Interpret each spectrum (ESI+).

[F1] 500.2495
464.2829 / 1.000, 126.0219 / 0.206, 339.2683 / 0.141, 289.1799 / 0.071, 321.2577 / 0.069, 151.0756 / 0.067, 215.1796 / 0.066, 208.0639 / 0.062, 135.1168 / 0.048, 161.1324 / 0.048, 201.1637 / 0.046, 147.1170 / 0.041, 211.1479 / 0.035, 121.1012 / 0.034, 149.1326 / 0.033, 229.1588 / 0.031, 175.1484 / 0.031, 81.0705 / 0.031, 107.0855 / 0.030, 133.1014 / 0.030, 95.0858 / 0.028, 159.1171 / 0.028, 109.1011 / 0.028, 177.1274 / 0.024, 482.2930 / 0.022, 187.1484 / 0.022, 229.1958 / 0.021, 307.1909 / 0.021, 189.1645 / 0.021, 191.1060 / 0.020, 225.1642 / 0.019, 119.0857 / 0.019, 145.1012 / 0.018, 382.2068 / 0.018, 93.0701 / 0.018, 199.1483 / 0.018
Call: Composition C24H38NO10+; not identified further. A better scan would help confirm this. Much of the strong signal is not assigned to this ion. The spectrum may be mixed. RT = 2.3 min Energy setting: 30.

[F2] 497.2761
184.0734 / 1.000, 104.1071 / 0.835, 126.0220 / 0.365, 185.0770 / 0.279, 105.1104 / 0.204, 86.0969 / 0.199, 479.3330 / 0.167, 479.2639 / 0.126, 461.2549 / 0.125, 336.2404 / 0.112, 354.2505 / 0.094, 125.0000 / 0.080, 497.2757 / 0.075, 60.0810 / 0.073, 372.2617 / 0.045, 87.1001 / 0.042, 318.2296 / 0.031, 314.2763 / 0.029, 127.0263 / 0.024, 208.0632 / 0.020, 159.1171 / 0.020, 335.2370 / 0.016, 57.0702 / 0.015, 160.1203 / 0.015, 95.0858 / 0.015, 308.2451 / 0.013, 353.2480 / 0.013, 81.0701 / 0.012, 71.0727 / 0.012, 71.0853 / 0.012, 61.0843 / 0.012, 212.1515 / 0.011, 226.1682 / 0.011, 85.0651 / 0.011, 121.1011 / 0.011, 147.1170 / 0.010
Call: Fragments with one fitting formula: 104.1071 C5H14NO+, 86.0969 C5H12N+, 60.0810 C3H10N+. Often a marker: 104.1071 (choline); isomers are possible. The spectrum may be mixed. RT = 2.3 min Energy setting: 30.

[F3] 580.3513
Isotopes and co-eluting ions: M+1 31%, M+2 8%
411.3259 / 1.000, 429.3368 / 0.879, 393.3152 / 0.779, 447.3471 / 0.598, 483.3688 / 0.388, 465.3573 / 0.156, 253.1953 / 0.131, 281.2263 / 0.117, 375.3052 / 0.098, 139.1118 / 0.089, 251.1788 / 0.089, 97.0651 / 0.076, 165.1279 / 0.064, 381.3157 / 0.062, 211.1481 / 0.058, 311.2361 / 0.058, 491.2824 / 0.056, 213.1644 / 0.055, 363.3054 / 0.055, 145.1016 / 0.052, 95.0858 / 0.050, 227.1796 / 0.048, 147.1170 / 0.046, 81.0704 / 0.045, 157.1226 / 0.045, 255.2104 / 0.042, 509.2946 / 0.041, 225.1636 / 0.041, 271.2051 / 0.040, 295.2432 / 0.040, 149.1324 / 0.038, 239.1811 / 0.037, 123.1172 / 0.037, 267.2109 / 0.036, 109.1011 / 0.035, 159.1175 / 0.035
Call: Composition C28H54NO9S+; not identified further. A better scan would help confirm this. RT = 2.4 min Energy setting: 30.

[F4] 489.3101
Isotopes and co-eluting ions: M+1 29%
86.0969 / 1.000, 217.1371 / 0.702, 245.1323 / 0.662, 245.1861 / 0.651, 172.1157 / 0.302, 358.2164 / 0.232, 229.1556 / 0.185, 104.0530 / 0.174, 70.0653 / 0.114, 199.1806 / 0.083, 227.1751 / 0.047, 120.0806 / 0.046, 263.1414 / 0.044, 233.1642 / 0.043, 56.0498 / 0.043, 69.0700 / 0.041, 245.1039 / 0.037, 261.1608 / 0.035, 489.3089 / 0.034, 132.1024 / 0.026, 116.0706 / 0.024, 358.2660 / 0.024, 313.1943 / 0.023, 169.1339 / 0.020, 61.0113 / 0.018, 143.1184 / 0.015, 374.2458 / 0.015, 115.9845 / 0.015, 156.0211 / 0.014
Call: Fragments with one fitting formula: 86.0969 C5H12N+, 70.0653 C4H8N+. Often a marker: 86.0969 (leucine or isoleucine immonium); isomers are possible. RT = 2.4 min Energy setting: 30.

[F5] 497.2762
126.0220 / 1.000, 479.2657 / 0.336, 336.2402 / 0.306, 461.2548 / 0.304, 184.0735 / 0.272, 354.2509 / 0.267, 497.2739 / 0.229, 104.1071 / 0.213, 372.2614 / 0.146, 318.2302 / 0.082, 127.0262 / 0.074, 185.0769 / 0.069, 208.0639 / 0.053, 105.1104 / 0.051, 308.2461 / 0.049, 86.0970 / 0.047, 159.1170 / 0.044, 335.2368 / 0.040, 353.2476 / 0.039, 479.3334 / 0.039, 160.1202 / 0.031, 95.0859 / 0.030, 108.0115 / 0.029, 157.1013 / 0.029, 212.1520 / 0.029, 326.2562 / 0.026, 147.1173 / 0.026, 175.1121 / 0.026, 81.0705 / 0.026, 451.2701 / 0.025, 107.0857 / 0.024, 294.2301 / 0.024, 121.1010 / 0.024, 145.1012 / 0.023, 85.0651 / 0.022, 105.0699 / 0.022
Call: Tentative composition C26H42NO6S+. Likely class: Steroids and steroid derivatives. What was isolated is the M+1 isotope of that ion. RT = 2.4 min Energy setting: 30.

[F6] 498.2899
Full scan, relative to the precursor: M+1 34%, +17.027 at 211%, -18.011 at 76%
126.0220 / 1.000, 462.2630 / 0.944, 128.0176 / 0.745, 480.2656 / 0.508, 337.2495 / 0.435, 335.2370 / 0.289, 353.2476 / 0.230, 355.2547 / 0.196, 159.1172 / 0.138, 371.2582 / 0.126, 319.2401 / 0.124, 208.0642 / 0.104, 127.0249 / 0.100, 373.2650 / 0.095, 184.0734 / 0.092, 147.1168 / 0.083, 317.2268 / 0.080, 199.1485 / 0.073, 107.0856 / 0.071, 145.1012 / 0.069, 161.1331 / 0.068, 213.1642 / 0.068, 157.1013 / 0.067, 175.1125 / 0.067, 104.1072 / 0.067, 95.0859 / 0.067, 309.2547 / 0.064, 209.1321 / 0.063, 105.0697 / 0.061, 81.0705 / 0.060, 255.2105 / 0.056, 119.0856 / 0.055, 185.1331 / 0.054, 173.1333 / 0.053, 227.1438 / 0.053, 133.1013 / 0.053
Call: Fragments with one fitting formula: 161.1331 C12H17+, 159.1172 C12H15+, 157.1013 C12H13+, 147.1168 C11H15+, 145.1012 C11H13+, 133.1013 C10H13+, 119.0856 C9H11+, 107.0856 C8H11+, 105.0697 C8H9+, 104.1072 C5H14NO+, 95.0859 C7H11+. RT = 2.4 min Energy setting: 30.

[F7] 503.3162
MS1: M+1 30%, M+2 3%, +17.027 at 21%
450.2674 / 1.000 "C25H40NO4S+ (loss of 2 H2O + NH3)", 467.2849 / 0.293, 468.2783 / 0.126 "C25H42NO5S+ (loss of H2O + NH3)", 325.2523 / 0.118 "C23H33O+", 283.2418 / 0.106, 126.0219 / 0.096 "C2H8NO3S+", 201.1637 / 0.089 "C15H21+", 307.2426 / 0.059, 175.1480 / 0.043 "C13H19+", 161.1329 / 0.037, 128.0178 / 0.036, 215.1797 / 0.034, 340.2712 / 0.030, 121.1011 / 0.027, 50.0276 / 0.026, 149.1326 / 0.025, 147.1169 / 0.025, 135.1167 / 0.025, 290.1835 / 0.024, 281.2261 / 0.024, 95.0858 / 0.024, 81.0703 / 0.023, 151.0756 / 0.022, 107.0855 / 0.022, 322.2612 / 0.020, 133.1013 / 0.020, 185.1325 / 0.020, 159.1174 / 0.017, 292.1880 / 0.017, 368.1898 / 0.017, 145.1011 / 0.016, 109.1010 / 0.016, 187.1486 / 0.016, 199.1484 / 0.015, 189.1640 / 0.015, 163.1478 / 0.015
Call: [M+NH4]+ of C25H43NO6S; best candidate, uncertain: CC(CC(=O)NCCS(=O)(=O)O)C1CCC2C3C(O)CC4CC(O)CCC4(C)C3CCC12C. Likely class: Steroids and steroid derivatives. RT = 2.4 min Energy setting: 30.
Candidates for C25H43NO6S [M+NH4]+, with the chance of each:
  CC(CC(=O)NCCS(=O)(=O)O)C1CCC2C3C(O)CC4CC(O)CCC4(C)C3CCC12C (0.58)
  CC(CC(=O)NCCS(=O)(=O)O)C1CCC2C1C(C)CC1C2C(O)CC2CC(O)CCC21C (0.08)
  not listed (0.34)

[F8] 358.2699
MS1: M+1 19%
86.0969 / 1.000 "C5H12N+", 199.1807 / 0.536 "C11H23N2O+", 227.1756 / 0.402 "C12H23N2O2+", 245.1860 / 0.103 "C12H25N2O3+", 116.0705 / 0.027, 358.2712 / 0.023 "C18H36N3O4+ (precursor)", 126.0219 / 0.021, 132.1019 / 0.019, 215.1809 / 0.017, 215.1178 / 0.017, 120.0808 / 0.012, 70.0652 / 0.012, 217.1383 / 0.012, 233.1905 / 0.011, 227.2020 / 0.010
Call: Likely formula C18H35N3O4 ([M+H]+, ion C18H36N3O4+). RT = 2.4 min Energy setting: 30.
Candidates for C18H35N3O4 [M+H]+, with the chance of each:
  Leu-leu-leu, CC(C)CC(N)C(=O)NC(CC(C)C)C(=O)NC(CC(C)C)C(=O)O (0.15)
  Ile-Ile-Ile, CCC(C)C(N)C(=O)NC(C(=O)NC(C(=O)O)C(C)CC)C(C)CC (0.04)
  not listed (0.81)

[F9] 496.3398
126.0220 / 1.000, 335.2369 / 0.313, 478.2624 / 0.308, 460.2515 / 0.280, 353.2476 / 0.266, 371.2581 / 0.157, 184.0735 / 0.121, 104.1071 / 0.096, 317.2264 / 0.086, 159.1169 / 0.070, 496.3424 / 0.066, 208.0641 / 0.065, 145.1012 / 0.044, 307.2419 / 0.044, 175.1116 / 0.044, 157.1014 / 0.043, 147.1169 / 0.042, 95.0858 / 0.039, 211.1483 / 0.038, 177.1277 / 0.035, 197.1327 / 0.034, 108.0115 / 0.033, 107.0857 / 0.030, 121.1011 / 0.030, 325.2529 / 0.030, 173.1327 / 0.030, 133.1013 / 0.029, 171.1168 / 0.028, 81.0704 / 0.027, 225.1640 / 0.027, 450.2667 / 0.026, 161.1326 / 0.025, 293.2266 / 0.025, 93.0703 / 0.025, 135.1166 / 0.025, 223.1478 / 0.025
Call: Tentative composition C24H51NO7P+. A better scan would help confirm this. The spectrum may be mixed. RT = 2.4 min Energy setting: 30.

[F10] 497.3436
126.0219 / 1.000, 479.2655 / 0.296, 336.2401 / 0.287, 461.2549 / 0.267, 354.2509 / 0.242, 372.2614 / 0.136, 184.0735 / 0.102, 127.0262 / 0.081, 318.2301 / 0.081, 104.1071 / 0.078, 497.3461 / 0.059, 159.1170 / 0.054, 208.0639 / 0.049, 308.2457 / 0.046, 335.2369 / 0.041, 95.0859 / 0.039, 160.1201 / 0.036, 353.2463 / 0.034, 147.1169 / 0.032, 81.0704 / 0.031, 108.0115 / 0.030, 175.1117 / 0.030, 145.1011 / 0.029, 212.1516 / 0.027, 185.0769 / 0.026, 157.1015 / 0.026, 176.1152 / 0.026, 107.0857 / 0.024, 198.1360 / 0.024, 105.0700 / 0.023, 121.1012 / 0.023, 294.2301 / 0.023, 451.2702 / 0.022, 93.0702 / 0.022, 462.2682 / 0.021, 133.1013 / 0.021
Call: Composition C24H51NO7P+; not identified further. What was isolated is the M+1 isotope of that ion. The spectrum may be mixed. RT = 2.4 min Energy setting: 30.

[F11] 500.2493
464.2832 / 1.000, 289.1798 / 0.843 "C18H25O3+", 151.0755 / 0.707 "C9H11O2+", 191.1067 / 0.238 "C12H15O2+", 307.1904 / 0.231 "C18H27O4+", 126.0219 / 0.208, 339.2686 / 0.139, 175.0755 / 0.110 "C11H11O2+", 271.1695 / 0.104 "C18H23O2+", 141.0184 / 0.101 "C6H5O4+", 201.1637 / 0.071 "C15H21+", 208.0641 / 0.064, 215.1790 / 0.060 "C16H23+", 321.2581 / 0.060, 135.1171 / 0.043 "C10H15+", 291.0871 / 0.043, 161.1333 / 0.043 "C12H17+", 147.1169 / 0.041 "C11H15+", 372.1923 / 0.039, 163.0753 / 0.038, 175.1481 / 0.036, 177.0914 / 0.035, 81.0704 / 0.034, 149.1327 / 0.033, 107.0856 / 0.033, 85.0289 / 0.033, 217.0857 / 0.032, 95.0859 / 0.032, 133.1009 / 0.031, 261.1850 / 0.031, 121.1012 / 0.030, 229.1597 / 0.028, 109.1009 / 0.026, 203.1062 / 0.026, 113.0229 / 0.026, 211.1482 / 0.025
Call: Likely formula C24H34O10 ([M+NH4]+, ion C24H38NO10+). The spectrum may be mixed. RT = 2.5 min Energy setting: 30.

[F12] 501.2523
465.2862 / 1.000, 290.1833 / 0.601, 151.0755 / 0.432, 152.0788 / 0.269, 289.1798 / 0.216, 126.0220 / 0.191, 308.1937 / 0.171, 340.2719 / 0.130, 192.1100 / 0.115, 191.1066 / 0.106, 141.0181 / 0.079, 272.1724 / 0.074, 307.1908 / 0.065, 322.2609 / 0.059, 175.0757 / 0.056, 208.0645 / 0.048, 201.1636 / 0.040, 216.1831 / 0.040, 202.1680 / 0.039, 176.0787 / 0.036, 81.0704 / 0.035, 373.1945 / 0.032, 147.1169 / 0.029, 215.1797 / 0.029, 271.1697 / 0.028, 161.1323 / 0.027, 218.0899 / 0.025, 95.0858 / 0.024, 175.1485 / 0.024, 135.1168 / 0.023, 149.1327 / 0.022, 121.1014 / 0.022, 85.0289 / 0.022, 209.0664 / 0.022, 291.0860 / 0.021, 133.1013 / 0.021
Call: Composition C24H38NO10+; not identified further. What was isolated is the M+1 isotope of that ion. The spectrum may be mixed. RT = 2.5 min Energy setting: 30.

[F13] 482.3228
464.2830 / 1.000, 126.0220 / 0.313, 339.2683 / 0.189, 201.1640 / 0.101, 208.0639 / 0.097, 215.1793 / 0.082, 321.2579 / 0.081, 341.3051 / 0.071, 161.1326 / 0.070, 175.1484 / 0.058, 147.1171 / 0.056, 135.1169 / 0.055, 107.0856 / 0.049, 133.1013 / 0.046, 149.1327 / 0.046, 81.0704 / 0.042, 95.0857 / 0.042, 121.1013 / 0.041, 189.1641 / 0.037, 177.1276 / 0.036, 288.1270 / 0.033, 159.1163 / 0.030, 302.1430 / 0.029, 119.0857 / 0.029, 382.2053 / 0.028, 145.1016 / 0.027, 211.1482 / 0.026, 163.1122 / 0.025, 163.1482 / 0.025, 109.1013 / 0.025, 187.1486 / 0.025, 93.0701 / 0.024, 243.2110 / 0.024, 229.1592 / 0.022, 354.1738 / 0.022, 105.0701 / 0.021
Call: Fragments with one fitting formula: 161.1326 C12H17+, 147.1171 C11H15+, 135.1169 C10H15+. The spectrum may be mixed. RT = 2.5 min Energy setting: 30.

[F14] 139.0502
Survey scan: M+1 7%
139.0503 / 1.000 "C6H7N2O2+ (precursor)", 121.0396 / 0.809 "C6H5N2O+ (loss of H2O)", 95.0607 / 0.178 "C5H7N2+ (loss of CO2)", 93.0451 / 0.106 "C5H5N2+ (loss of CH2O2)", 97.0398 / 0.017
Call: Likely Urocanic acid, O=C(O)C=Cc1cnc[nH]1 (C6H6N2O2, [M+H]+). Likely class: Azoles. RT = 2.5 min Energy setting: 30.
Candidates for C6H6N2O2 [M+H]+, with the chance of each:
  Urocanic acid, O=C(O)C=Cc1cnc[nH]1 (0.81)
  not listed (0.19)

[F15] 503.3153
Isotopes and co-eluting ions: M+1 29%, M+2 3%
450.2673 / 1.000 "C25H40NO4S+ (loss of 2 H2O + NH3)", 325.2526 / 0.134 "C23H33O+", 468.2783 / 0.119 "C25H42NO5S+ (loss of H2O + NH3)", 283.2419 / 0.118, 201.1642 / 0.090 "C15H21+", 126.0220 / 0.081 "C2H8NO3S+", 307.2427 / 0.060 "C23H31+", 467.2857 / 0.057, 175.1488 / 0.043 "C13H19+", 161.1327 / 0.036, 121.1011 / 0.030, 50.0277 / 0.029, 147.1174 / 0.027, 215.1808 / 0.026, 149.1325 / 0.020, 135.1168 / 0.019, 300.1264 / 0.017, 107.0855 / 0.017, 95.0859 / 0.017, 81.0702 / 0.016, 159.1171 / 0.016, 199.1479 / 0.015, 133.1009 / 0.014, 248.0951 / 0.013, 274.1120 / 0.013, 151.0756 / 0.013, 173.1326 / 0.013, 163.1112 / 0.013, 243.1747 / 0.013, 187.1481 / 0.013, 288.1265 / 0.013, 109.1007 / 0.012, 93.0705 / 0.011, 119.0854 / 0.011, 163.1480 / 0.011, 50.0305 / 0.010
Call: [M+NH4]+ of C25H43NO6S; best candidate, uncertain: CC(CC(=O)NCCS(=O)(=O)O)C1CCC2C3C(O)CC4CC(O)CCC4(C)C3CCC12C. Likely class: Steroids and steroid derivatives. RT = 2.5 min Energy setting: 30.
Candidates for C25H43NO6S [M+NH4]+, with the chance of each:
  CC(CC(=O)NCCS(=O)(=O)O)C1CCC2C3C(O)CC4CC(O)CCC4(C)C3CCC12C (0.60)
  CC(CC(=O)NCCS(=O)(=O)O)C1CCC2C1C(C)CC1C2C(O)CC2CC(O)CCC21C (0.08)
  not listed (0.32)

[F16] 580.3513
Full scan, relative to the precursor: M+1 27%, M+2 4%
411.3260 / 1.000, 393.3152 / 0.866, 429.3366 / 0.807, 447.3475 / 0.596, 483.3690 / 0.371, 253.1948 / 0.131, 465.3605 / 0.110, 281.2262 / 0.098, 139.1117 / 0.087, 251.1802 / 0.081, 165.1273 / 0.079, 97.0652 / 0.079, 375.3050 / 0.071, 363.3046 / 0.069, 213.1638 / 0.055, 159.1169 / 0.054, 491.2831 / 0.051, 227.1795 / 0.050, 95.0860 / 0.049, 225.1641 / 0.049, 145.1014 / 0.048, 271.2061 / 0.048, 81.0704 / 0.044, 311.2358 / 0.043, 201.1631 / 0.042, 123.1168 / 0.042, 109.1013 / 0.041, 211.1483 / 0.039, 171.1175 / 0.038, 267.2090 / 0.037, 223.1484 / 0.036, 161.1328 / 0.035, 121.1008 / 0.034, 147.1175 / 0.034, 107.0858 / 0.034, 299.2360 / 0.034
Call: Likely formula C28H50O9S ([M+NH4]+, ion C28H54NO9S+). RT = 2.5 min Energy setting: 30.

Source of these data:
Acquired on: Thermo Q Exactive HF hybrid Orbitrap
Study design: Mice of the genetically resistant CBA/J strain were switched for two days to a free L-amino acid diet, a casein diet or vivarium chow, without infection. Small intestinal content metabolomics asks how dietary amino acids change the gut metabolome that supports Salmonella Typhimurium colonization.
Run type: pooled QC
Sample metadata: chromatography: HILIC; XBridge BEH Amide (100 x 2.1mm,2.5um); material: Feces
Data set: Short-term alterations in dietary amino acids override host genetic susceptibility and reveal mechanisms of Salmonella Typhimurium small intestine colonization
